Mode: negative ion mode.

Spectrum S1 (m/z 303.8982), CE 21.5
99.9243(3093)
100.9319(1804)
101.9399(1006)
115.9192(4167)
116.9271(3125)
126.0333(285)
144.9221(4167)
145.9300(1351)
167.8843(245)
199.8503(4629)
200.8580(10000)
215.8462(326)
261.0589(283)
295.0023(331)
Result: Likely inorganic or metal-containing ion. Observed at 2445 s.

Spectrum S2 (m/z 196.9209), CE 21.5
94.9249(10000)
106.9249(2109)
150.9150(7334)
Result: Likely inorganic or metal-containing ion. This scan alone may not settle the call. Observed at 2440 s.

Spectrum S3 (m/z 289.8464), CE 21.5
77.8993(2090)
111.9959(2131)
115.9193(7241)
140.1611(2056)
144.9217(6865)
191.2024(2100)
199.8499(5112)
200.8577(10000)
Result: Likely inorganic or metal-containing ion. Observed at 2439 s.

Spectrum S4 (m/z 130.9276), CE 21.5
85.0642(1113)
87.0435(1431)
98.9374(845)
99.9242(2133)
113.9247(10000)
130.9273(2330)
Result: Likely inorganic or metal-containing ion. Observed at 2440 s.

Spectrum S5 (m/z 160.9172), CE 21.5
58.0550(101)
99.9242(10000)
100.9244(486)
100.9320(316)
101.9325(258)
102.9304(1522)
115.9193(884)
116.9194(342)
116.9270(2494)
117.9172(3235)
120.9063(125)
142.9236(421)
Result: Likely inorganic or metal-containing ion. The spectrum may be mixed. Observed at 2443 s.

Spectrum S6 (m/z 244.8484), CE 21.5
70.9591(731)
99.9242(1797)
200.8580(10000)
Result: Likely inorganic or metal-containing ion. Observed at 2438 s.

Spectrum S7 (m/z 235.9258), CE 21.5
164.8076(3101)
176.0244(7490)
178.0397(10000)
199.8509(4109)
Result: Likely inorganic or metal-containing ion. This scan alone may not settle the call. Observed at 2442 s.

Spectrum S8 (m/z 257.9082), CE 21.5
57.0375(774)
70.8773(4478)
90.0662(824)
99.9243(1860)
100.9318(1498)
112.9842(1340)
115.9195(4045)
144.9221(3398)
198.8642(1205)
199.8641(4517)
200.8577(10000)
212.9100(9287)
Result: Likely inorganic or metal-containing ion. Observed at 2441 s.

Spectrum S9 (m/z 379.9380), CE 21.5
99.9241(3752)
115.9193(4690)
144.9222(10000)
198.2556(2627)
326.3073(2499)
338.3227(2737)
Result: Likely inorganic or metal-containing ion. Observed at 2438 s.

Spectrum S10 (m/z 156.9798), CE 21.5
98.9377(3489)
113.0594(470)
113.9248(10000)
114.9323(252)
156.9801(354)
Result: Likely inorganic or metal-containing ion. Observed at 2444 s.

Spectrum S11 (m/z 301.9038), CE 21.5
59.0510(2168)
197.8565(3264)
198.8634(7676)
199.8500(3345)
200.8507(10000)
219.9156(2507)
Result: Likely inorganic or metal-containing ion. Observed at 2446 s.

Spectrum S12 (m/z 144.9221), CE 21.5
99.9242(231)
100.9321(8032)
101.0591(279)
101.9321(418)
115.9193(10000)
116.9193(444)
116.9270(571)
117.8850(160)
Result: Likely inorganic or metal-containing ion. Observed at 2441 s.

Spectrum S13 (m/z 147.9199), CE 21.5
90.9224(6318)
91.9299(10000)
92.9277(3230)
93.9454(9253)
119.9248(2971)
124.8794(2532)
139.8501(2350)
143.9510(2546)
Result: Likely inorganic or metal-containing ion. Observed at 2440 s.

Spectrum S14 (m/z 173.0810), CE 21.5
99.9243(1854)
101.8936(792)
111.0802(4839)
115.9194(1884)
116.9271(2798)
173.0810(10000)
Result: Likely inorganic or metal-containing ion. This scan alone may not settle the call. Observed at 2441 s.

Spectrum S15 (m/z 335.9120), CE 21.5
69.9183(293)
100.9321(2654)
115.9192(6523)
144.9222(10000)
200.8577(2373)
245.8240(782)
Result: Likely inorganic or metal-containing ion. Observed at 2446 s.

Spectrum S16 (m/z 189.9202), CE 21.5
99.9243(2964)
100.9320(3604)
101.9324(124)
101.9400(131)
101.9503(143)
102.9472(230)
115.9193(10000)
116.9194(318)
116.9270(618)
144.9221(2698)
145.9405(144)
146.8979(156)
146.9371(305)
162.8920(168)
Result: Likely inorganic or metal-containing ion. Observed at 2441 s.

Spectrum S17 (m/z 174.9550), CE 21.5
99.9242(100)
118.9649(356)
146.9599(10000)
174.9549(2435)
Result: Likely inorganic or metal-containing ion. Observed at 2440 s.

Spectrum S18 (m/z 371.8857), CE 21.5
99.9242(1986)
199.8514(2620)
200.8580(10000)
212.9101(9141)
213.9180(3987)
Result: Likely inorganic or metal-containing ion. Observed at 2443 s.

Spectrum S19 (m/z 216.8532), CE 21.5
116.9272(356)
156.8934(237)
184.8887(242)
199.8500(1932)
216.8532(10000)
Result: Likely inorganic or metal-containing ion. Observed at 2439 s.

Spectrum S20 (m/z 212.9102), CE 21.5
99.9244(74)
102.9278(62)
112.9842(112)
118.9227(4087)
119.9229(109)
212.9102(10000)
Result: Likely inorganic or metal-containing ion. Observed at 2445 s.

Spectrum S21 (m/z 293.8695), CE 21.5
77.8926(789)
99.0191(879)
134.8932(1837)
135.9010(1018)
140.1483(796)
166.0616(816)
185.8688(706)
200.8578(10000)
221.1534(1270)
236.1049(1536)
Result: Likely inorganic or metal-containing ion. Observed at 2445 s.

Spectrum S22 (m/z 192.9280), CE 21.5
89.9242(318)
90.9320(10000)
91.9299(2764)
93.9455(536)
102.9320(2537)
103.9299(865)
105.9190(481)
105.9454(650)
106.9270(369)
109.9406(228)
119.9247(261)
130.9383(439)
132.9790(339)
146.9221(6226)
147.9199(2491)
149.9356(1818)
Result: Likely inorganic or metal-containing ion. Observed at 2439 s.

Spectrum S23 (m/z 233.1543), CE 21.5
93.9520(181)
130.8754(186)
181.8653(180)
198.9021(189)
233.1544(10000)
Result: Ion formula probably C15H21O2-. This scan alone may not settle the call. Observed at 2443 s.

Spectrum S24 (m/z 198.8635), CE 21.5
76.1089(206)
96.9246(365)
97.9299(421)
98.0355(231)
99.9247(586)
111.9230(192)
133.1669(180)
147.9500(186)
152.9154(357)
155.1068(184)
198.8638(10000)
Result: Likely inorganic or metal-containing ion. Observed at 2436 s.

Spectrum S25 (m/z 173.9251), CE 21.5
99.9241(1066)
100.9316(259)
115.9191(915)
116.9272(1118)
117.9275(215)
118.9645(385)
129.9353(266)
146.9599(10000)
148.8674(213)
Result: Likely inorganic or metal-containing ion. Observed at 2444 s.

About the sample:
Sample origin: Solanum lycopersicum
MS platform: Thermo Q Exactive Plus Orbitrap
Preparation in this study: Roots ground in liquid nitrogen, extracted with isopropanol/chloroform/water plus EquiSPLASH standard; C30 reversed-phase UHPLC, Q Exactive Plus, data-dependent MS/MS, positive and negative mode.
Material: roots
Strain: Moneymaker
Extract: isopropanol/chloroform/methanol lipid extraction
Treatment: hypoxia (48 h waterlogging)
Method: C30 reversed phase, negative mode
Study: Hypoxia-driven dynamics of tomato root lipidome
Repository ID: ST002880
